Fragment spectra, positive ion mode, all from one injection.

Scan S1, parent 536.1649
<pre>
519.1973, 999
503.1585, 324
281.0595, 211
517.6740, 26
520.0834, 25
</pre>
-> Likely siloxane background ion. A better scan would help confirm this. Elutes at 3 s.

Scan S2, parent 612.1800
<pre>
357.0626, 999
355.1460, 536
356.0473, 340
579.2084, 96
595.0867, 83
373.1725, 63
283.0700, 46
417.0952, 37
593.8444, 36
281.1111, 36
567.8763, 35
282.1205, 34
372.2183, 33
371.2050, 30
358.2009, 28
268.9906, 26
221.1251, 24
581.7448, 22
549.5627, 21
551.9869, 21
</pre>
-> Likely siloxane background ion. A better scan would help confirm this. Elutes at 9 s.

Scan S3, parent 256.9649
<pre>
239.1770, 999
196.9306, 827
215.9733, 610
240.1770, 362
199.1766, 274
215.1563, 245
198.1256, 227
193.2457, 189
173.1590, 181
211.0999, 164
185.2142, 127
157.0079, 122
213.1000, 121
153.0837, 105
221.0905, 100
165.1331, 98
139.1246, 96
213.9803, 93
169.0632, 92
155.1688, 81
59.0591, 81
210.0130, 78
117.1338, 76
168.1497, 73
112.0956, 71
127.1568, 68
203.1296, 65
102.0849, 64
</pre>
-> Likely inorganic or metal-containing ion. A better scan would help confirm this. Elutes at 12 s.

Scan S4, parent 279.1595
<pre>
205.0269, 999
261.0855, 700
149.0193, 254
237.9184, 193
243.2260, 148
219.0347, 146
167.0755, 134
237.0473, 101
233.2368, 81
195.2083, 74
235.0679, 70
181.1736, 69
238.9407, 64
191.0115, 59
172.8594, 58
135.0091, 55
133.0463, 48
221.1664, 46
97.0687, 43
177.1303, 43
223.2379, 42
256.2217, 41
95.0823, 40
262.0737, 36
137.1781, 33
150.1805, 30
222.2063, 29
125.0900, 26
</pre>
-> Ion formula C16H23O4+; adduct and structure open. A better scan would help confirm this. Some main peaks are unassigned, so the spectrum may be mixed. Elutes at 13 s.

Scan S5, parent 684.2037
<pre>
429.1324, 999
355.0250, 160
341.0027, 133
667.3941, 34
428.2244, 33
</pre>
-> Likely siloxane background ion. A better scan would help confirm this. Elutes at 14 s.

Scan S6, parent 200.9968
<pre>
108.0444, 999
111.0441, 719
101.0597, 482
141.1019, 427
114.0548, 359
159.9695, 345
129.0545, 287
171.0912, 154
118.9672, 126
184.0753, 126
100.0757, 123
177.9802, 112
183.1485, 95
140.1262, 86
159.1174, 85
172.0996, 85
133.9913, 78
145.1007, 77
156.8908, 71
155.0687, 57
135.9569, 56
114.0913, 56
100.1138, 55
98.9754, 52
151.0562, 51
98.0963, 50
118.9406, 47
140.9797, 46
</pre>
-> Likely inorganic or metal-containing ion. A better scan would help confirm this. Elutes at 16 s.

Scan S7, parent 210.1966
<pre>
153.1385, 999 (C9H17N2+)
164.1068, 301
210.1952, 242 (precursor)
167.9933, 183
138.1276, 168 (C9H16N+)
192.1007, 110
148.1115, 104
192.0645, 97
149.1198, 76
192.1369, 70
98.0960, 70 (C6H12N+)
193.1710, 62 (C12H21N2+)
115.0773, 55
168.0784, 49
180.1711, 48
192.1483, 47
</pre>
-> Tentative composition C12H24N3+. This spectrum alone may not be enough to confirm it. Elutes at 17 s.

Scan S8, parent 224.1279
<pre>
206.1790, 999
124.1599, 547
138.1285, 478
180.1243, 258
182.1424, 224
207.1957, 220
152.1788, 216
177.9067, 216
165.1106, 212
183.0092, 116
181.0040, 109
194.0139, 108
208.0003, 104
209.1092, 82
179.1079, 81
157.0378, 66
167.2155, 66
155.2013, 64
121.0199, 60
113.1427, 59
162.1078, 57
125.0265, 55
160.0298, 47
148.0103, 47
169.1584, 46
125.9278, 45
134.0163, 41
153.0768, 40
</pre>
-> Tentative composition C12H18NO3+. Some main peaks are unassigned, so the spectrum may be mixed. Elutes at 21 s.

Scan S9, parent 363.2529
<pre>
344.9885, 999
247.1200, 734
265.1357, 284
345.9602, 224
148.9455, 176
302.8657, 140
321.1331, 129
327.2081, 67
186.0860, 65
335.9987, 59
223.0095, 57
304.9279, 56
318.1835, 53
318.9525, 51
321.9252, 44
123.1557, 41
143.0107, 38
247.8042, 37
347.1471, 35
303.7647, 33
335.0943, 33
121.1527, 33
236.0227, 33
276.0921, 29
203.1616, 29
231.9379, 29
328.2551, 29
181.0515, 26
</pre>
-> Tentative composition C22H35O4+. A better scan would help confirm this. Some main peaks are unassigned, so the spectrum may be mixed. Elutes at 22 s.

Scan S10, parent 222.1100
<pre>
222.1121, 999 (precursor)
178.1224, 190 (C11H16NO+)
119.0491, 50 (C8H7O+)
182.9143, 21
163.0753, 21 (C10H11O2+)
204.1378, 16
163.0384, 15 (C9H7O3+)
91.0542, 8 (C7H7+)
198.9086, 7
164.9577, 6
</pre>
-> C12H16NO3+; most likely C12H15NO3 as [M+H]+. No structure assigned. Elutes at 23 s.

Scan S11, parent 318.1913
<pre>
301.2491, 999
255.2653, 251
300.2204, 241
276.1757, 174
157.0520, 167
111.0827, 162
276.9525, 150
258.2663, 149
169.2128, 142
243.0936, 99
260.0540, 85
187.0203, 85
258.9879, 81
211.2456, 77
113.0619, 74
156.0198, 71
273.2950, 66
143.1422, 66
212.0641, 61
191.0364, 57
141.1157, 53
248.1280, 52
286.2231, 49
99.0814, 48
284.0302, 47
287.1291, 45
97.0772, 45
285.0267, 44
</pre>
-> Tentative composition C15H28NO6+. This spectrum alone may not be enough to confirm it. Some main peaks are unassigned, so the spectrum may be mixed. Elutes at 28 s.

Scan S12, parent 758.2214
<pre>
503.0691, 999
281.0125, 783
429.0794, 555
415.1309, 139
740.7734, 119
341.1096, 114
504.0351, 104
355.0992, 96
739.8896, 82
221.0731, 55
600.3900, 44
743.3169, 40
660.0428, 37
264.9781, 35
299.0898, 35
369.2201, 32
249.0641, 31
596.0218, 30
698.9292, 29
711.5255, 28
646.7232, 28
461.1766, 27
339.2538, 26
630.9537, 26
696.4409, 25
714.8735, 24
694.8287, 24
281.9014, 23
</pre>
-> Likely siloxane background ion. A better scan would help confirm this. Elutes at 31 s.

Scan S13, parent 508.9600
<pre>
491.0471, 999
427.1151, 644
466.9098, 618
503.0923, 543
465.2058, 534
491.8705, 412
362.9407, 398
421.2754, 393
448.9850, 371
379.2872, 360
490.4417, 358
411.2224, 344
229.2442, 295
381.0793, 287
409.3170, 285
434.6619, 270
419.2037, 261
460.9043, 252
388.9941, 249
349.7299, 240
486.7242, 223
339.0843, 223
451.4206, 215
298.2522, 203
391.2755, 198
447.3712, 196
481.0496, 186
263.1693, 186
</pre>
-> Likely inorganic or metal-containing ion. A better scan would help confirm this. Elutes at 55 s.

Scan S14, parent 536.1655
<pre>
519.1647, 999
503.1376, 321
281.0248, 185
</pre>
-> Likely siloxane background ion. A better scan would help confirm this. Elutes at 67 s.

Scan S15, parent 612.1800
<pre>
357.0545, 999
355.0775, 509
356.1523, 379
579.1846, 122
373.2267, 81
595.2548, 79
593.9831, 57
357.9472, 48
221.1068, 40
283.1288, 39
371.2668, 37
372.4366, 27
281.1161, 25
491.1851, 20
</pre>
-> Likely siloxane background ion. A better scan would help confirm this. Elutes at 71 s.

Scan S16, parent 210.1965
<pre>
153.1384, 999 (C9H17N2+)
164.1066, 290
138.1275, 220 (C9H16N+)
98.0964, 112 (C6H12N+)
149.1186, 96
150.0907, 95
192.0999, 90
192.1367, 85
193.1694, 75 (C12H21N2+)
150.9314, 66
167.9926, 60
192.0623, 43
</pre>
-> C12H24N3+; most likely C12H23N3 as [M+H]+. No structure assigned. A better scan would help confirm this. Elutes at 74 s.

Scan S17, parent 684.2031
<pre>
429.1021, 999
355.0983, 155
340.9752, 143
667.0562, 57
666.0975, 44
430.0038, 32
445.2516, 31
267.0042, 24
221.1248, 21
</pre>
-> Likely siloxane background ion. A better scan would help confirm this. Elutes at 77 s.

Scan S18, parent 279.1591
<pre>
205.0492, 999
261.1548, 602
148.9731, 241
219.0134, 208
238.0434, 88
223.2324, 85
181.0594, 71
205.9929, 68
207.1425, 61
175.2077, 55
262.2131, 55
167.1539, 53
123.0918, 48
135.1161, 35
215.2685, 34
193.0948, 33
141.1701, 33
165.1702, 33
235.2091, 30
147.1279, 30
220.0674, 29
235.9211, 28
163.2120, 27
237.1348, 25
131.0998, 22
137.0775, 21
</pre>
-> Ion formula C16H23O4+; adduct and structure open. A better scan would help confirm this. Some main peaks are unassigned, so the spectrum may be mixed. Elutes at 80 s.

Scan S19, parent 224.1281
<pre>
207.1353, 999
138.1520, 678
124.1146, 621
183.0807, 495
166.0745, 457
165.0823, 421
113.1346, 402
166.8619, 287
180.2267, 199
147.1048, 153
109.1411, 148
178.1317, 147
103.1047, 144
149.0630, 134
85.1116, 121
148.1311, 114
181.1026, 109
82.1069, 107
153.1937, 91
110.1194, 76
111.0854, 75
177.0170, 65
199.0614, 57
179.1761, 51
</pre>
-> Ion formula C12H18NO3+; adduct and structure open. A better scan would help confirm this. Some main peaks are unassigned, so the spectrum may be mixed. Elutes at 85 s.

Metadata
Source: Homo sapiens
Acquired on: LTQ Orbitrap Velos
Preparation in this study: MPLEx chloroform/methanol extraction; lipid (organic) phase analysed by LC-MS/MS on LTQ Orbitrap Velos, positive mode, HSS T3 column.
Treatment: mock infection
Material: primary human airway epithelial cells
Method: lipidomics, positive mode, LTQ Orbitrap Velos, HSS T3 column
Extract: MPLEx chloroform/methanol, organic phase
Time: 36 h
Data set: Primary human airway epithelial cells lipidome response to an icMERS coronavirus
